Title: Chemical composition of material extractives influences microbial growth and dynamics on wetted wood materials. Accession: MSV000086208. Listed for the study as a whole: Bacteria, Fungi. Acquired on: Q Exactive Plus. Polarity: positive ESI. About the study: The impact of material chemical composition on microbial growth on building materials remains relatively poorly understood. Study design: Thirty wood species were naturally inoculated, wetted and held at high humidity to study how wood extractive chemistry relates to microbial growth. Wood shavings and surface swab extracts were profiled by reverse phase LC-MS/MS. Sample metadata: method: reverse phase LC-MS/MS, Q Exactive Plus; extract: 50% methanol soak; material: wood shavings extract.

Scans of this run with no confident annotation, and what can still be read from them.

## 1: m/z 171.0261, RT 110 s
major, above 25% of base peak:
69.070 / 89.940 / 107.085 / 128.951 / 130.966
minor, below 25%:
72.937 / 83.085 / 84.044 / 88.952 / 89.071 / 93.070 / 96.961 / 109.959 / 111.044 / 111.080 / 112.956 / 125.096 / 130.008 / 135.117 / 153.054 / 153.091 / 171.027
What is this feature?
Best ion formula, uncertain: C5H8NaO5+. This ion alone may not settle the call. Much of the strong signal is not assigned to this ion.

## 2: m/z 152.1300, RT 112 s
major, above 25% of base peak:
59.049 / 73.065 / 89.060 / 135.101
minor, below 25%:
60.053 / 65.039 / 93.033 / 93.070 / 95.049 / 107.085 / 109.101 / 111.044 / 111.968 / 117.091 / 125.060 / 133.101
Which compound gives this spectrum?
Small ions: 107.085 C8H11+.

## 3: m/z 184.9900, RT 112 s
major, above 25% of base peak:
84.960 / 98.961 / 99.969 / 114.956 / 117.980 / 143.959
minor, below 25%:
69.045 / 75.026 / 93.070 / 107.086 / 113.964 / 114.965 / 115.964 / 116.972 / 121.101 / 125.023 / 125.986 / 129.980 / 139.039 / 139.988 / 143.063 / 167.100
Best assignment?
Reads as inorganic or metal-containing ion. (p = 0.80)

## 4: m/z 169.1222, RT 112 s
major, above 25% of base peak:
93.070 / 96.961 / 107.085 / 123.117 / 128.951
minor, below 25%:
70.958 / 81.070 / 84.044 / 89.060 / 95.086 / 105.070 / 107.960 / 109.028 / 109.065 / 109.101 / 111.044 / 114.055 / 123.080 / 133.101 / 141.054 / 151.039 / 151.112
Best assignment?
Ion C10H17O2+, likely [M+H]+ of C10H16O2; structure open.

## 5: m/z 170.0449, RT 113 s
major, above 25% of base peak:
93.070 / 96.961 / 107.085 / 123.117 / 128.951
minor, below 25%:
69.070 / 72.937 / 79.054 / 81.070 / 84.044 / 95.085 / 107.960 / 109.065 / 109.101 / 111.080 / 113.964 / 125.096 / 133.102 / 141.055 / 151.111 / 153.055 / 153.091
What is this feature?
Best ion formula, uncertain: C7H8NO4+. Much of the strong signal is not assigned to this ion.

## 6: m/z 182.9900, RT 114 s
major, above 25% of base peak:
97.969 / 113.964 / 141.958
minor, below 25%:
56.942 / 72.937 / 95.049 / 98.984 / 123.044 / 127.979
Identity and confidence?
Reads as inorganic or metal-containing ion. (p = 0.80)

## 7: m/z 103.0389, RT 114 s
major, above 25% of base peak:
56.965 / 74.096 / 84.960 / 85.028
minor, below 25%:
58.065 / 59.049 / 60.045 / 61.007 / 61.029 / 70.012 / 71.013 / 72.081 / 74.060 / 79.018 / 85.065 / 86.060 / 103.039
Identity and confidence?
Ion C4H7O3+, likely [M+H]+ of C4H6O3; structure open.

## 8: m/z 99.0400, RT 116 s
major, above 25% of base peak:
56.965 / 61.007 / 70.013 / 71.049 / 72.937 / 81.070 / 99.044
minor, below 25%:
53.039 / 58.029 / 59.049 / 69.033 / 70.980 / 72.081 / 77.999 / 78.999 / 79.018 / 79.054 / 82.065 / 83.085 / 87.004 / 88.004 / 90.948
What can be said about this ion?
Small ions: 59.049 C3H7O+.

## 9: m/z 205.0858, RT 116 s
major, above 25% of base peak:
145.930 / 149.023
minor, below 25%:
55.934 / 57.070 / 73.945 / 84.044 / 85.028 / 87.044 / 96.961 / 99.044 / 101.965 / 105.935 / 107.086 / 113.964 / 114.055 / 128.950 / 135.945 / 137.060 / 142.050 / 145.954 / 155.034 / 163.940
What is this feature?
Ion C12H13O3+, likely [M+H]+ of C12H12O3; structure open. (p = 0.75).
Peak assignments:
m/z 57.070 C4H9+
m/z 85.028 C4H5O2+
m/z 87.044 C4H7O2+
m/z 99.044 C5H7O2+
m/z 137.060 C8H9O2+ (C4H4O lost)
m/z 149.023 C8H5O3+ (C4H8 lost)

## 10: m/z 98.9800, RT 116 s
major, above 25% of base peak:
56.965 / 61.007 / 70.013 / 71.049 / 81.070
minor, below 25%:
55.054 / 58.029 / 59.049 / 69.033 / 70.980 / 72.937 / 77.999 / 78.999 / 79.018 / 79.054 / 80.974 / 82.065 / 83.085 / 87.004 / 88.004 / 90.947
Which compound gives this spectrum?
Unassigned.

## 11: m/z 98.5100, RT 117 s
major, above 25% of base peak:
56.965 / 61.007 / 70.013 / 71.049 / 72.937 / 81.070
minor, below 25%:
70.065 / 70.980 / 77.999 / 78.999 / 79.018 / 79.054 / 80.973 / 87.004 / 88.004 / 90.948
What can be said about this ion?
No annotation.

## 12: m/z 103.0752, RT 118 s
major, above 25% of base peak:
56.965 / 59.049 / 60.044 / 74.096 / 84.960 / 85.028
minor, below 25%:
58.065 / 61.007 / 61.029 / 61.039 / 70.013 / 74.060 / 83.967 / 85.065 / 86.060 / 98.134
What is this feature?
Best ion formula, uncertain: C5H11O2+.

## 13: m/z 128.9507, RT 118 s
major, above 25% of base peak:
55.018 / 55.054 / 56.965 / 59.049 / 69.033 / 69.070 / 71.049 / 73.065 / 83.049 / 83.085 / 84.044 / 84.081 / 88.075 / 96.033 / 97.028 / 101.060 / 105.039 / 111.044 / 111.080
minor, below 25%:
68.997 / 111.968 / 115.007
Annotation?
Unknown.

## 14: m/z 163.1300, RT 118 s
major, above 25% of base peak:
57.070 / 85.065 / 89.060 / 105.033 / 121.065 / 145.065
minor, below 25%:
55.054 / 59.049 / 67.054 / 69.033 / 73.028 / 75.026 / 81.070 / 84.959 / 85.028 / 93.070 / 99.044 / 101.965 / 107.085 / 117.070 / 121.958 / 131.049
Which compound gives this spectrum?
Small ions: 89.060 C4H9O2+. Commonly read as 89.060 (polyethylene glycol unit), though other structures fit.

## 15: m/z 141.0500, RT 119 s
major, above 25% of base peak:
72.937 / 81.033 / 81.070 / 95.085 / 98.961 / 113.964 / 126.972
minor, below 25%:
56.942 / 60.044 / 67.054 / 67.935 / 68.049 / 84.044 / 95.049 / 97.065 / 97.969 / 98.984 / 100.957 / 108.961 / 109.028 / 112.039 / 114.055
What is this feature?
Small ions: 68.049 C4H6N+, 67.054 C5H7+.

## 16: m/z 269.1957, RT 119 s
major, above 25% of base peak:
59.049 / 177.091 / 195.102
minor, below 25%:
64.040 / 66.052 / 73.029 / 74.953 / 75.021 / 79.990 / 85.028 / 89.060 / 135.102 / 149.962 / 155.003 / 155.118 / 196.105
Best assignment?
Tentatively Diglyme, COCCOCCOC (C6H14O3, [2M+H]+). Class: Organooxygen compounds. This ion alone may not settle the call. (p = 0.66).
Peak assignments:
m/z 59.049 C3H7O+
m/z 73.029 C3H5O2+
m/z 85.028 C4H5O2+
m/z 89.060 C4H9O2+
m/z 135.102 C6H15O3+

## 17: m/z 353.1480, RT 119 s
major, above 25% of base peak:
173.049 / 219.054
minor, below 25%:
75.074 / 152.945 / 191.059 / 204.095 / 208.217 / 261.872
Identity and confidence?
Tentatively Phenylalanine, NC(Cc1ccccc1)C(=O)O (C9H11NO2, [2M+Na]+). This ion alone may not settle the call. (p = 0.54).
Peak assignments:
m/z 219.054 C12H8N2NaO+

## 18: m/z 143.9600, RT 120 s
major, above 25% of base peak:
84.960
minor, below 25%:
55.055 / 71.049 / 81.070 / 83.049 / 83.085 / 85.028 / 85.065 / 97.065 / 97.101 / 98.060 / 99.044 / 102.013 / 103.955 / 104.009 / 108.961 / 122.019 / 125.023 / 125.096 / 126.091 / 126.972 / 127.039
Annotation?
Unassigned.

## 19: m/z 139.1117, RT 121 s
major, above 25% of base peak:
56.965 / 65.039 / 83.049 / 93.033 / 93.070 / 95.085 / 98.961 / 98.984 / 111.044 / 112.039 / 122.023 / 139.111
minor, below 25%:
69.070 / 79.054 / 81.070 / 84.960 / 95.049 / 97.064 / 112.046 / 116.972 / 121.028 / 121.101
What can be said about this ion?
Composition C9H15O+; not identified further. Much of the strong signal is not assigned to this ion.

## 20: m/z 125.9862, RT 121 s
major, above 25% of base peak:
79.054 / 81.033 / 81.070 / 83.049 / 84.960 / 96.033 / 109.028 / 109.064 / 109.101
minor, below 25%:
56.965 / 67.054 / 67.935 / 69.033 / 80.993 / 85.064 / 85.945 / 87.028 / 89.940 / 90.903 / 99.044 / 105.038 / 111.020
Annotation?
No annotation.

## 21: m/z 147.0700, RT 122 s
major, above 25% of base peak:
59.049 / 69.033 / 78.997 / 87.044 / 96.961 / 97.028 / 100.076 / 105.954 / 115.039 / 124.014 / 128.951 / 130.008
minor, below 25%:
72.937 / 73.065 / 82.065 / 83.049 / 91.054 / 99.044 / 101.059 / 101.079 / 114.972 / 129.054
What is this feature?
Small ions: 82.065 C5H8N+.

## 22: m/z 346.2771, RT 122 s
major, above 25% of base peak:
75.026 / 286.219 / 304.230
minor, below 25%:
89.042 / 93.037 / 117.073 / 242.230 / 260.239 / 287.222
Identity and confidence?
Mass differences fit C3H6 to 304.230. Formula candidates: C19H40NO2S+ (80% of fragment height).
